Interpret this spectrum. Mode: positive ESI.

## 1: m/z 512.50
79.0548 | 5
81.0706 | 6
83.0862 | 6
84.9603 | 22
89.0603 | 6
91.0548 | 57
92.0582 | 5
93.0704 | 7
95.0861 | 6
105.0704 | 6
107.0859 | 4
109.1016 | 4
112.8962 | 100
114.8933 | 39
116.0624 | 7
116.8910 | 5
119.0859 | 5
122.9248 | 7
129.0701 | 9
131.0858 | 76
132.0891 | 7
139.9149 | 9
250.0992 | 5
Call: Reads as inorganic or metal-containing ion. This scan alone may not settle the call. Retention time: 12.5 min.

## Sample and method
Species named by the depositors: Water
Preparation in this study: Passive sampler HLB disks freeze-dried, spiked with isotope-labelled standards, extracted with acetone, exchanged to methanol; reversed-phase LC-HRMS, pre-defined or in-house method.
This injection: material: river water passive sampler extract; method: pre-defined method, reversed-phase LC-HRMS
